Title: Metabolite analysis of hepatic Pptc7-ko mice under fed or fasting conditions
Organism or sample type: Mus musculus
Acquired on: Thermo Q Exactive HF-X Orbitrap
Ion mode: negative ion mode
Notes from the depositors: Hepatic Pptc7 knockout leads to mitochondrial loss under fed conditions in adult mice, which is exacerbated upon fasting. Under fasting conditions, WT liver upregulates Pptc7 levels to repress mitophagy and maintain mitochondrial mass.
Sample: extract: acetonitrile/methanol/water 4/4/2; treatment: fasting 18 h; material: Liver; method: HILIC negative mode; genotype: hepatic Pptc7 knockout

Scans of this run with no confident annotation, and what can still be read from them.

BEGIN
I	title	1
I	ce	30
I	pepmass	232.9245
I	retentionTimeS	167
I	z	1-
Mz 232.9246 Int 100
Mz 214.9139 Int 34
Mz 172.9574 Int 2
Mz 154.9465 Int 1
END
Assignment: Likely inorganic or metal-containing ion.

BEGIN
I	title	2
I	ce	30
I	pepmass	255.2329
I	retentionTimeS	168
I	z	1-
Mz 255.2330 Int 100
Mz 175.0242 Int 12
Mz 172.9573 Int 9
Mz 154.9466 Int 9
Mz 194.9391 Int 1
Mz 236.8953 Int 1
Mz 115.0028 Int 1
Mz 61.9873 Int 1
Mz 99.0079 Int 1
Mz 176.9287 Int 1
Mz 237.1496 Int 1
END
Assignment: Tentative composition C16H31O2-. This scan alone may not settle the call.

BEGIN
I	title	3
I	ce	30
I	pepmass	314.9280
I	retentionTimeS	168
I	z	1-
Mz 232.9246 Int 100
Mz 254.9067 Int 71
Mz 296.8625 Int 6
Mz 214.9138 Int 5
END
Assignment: Likely inorganic or metal-containing ion.

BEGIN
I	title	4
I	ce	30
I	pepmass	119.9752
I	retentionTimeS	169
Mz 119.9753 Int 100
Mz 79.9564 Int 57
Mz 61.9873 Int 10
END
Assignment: Tentative composition C2H2NO3S-.

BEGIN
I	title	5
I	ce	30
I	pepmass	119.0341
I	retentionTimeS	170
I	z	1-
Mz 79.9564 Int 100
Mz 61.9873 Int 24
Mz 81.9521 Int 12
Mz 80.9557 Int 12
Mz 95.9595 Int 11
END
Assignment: Tentative composition C4H7O4-. Some main peaks are unassigned, so the spectrum may be mixed.

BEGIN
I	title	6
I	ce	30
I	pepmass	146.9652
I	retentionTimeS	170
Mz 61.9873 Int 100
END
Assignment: Likely inorganic or metal-containing ion.

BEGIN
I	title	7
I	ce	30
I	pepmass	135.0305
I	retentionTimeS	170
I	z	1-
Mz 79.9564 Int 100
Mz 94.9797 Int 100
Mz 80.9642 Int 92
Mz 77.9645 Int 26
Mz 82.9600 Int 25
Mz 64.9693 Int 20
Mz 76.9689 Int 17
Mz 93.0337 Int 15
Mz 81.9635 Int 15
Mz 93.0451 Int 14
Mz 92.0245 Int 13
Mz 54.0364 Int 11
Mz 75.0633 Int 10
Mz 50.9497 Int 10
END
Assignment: Tentative composition C5H3N4O-. This scan alone may not settle the call. Some main peaks are unassigned, so the spectrum may be mixed.

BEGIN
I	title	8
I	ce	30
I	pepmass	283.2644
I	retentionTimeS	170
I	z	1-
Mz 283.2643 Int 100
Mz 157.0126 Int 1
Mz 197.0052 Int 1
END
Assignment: Tentative composition C18H35O2-.
